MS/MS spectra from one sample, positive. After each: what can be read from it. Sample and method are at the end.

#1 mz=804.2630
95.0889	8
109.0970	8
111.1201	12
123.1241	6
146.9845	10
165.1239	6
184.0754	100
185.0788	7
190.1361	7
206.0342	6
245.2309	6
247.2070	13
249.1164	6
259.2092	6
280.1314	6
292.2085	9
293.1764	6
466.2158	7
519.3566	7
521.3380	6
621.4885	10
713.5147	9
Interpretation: Small ions: 165.1239 C6H17N2O3+. Retention time: 9.0 min.

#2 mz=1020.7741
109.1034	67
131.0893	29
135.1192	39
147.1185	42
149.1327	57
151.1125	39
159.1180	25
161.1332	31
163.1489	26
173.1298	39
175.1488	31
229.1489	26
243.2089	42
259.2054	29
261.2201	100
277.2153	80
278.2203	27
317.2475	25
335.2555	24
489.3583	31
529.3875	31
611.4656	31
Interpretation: Small ions: 163.1489 C12H19+, 161.1332 C12H17+, 159.1180 C12H15+, 149.1327 C11H17+, 147.1185 C11H15+. Retention time: 9.1 min.

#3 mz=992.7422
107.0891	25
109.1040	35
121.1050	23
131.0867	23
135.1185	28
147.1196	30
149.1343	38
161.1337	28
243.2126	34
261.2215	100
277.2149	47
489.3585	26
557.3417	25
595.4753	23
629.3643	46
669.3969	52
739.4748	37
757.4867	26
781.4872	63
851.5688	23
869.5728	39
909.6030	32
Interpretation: Small ions: 161.1337 C12H17+, 149.1343 C11H17+, 135.1185 C10H15+, 131.0867 C10H11+. Retention time: 9.2 min.

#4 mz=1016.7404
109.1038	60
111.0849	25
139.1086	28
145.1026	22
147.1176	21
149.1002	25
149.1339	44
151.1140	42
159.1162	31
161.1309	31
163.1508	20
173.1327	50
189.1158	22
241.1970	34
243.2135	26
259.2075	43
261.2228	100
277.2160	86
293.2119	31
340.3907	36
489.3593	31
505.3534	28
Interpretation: Small ions: 149.1339 C11H17+, 147.1176 C11H15+, 145.1026 C11H13+. Retention time: 9.2 min.

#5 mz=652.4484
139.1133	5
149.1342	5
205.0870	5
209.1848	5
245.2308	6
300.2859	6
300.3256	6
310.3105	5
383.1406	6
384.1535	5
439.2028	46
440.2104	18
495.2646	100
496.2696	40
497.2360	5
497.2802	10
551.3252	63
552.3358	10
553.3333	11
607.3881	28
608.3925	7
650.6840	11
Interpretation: Small ions: 149.1342 C11H17+, 139.1133 C9H15O+. Retention time: 9.6 min.

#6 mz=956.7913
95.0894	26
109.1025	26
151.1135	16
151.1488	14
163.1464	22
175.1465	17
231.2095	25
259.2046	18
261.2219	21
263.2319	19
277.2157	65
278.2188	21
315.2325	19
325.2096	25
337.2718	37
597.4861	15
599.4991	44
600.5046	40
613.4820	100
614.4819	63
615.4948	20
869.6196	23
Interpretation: Small ions: 151.1488 C11H19+, 151.1135 C10H15O+, 109.1025 C8H13+. Retention time: 9.8 min.

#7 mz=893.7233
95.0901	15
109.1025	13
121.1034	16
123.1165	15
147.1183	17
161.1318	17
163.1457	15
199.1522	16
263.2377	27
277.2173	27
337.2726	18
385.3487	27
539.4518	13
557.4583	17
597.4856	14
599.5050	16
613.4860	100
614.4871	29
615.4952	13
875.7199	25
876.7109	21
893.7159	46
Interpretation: Precursor loses H2O to 875.7199. Small ions: 147.1183 C11H15+, 109.1025 C8H13+. Retention time: 9.8 min.

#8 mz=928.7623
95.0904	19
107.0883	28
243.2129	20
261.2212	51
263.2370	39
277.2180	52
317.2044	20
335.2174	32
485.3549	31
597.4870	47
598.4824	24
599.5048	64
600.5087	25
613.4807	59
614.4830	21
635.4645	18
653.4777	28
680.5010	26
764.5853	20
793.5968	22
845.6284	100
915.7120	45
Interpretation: Not annotated. Retention time: 9.9 min.

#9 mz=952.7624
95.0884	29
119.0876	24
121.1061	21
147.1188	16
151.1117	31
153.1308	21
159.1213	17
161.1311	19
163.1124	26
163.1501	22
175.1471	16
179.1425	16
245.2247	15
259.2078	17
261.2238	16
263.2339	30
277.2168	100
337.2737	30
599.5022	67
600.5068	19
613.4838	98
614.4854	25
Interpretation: No confident match or formula. Retention time: 9.9 min.

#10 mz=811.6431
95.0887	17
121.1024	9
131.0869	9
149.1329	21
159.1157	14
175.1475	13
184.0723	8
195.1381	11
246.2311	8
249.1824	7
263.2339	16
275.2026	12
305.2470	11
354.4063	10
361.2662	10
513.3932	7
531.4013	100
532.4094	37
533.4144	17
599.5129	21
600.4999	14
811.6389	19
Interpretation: Small ions: 149.1329 C11H17+, 131.0869 C10H11+, 121.1024 C9H13+. Retention time: 10.0 min.

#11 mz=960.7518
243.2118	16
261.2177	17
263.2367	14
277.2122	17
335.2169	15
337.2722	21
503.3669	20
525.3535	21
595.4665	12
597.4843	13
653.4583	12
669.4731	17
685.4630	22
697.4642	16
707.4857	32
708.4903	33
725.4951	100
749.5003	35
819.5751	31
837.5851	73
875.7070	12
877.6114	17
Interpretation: Not annotated. Retention time: 10.4 min.

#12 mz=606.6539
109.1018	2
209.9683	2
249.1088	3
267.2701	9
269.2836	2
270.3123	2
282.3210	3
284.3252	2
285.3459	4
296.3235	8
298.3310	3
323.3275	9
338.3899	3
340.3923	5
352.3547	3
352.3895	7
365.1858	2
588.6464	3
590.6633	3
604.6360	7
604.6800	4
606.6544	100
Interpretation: Precursor loses H2O to 588.6464. Small ions: 109.1018 C8H13+. Retention time: 10.6 min.

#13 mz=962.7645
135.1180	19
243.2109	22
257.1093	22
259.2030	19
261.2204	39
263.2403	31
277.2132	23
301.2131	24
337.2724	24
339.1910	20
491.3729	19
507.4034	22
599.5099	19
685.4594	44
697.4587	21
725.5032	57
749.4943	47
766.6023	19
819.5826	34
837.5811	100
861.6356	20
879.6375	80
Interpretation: Small ions: 135.1180 C10H15+. Retention time: 10.7 min.

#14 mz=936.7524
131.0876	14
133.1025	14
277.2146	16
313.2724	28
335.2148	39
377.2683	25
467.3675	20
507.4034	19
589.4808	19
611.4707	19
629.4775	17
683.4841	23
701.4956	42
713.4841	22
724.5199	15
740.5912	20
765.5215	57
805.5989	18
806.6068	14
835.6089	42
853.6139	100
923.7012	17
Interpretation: Small ions: 133.1025 C10H13+. Retention time: 10.7 min.

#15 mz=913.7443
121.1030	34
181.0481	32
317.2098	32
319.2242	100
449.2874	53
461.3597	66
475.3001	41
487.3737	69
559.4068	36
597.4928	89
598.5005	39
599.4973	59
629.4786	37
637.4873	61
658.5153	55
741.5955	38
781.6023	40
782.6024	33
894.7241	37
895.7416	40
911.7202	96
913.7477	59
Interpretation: Precursor loses H2O to 895.7416. Retention time: 10.9 min.

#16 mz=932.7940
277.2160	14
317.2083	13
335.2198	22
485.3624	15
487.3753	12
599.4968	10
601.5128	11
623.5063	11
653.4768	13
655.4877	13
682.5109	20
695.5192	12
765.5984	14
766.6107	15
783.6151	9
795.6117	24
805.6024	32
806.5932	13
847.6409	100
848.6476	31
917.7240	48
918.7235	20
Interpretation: Ion formula probably C57H106NO8+. The call may need more than this one scan. Much of the strong signal is not assigned to this ion. Retention time: 11.6 min.

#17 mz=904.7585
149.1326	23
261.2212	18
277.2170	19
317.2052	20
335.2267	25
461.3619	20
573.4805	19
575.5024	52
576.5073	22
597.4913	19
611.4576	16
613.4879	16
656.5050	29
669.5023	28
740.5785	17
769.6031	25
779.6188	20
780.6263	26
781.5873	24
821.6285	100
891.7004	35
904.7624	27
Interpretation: Small ions: 149.1326 C11H17+. Retention time: 11.8 min.

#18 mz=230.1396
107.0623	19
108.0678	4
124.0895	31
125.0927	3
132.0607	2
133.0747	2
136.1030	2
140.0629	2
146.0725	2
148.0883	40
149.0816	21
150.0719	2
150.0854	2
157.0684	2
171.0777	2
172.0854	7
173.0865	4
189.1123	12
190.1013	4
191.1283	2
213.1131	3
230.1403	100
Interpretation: Ion formula probably C12H16N5+. The call may need more than this one scan. Retention time: 12.3 min.

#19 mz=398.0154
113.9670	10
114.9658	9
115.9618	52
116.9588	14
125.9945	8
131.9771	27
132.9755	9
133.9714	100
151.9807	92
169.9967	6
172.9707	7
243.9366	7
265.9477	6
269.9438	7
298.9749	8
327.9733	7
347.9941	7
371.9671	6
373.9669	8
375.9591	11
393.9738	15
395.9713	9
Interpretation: Likely inorganic or metal-containing ion. Retention time: 12.9 min.

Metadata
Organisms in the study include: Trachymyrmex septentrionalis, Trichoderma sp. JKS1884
MS platform: maXis
Extract: dichloromethane:methanol 2:1
Time: day 4
Treatment: PBS control
Material: fungus garden
Title: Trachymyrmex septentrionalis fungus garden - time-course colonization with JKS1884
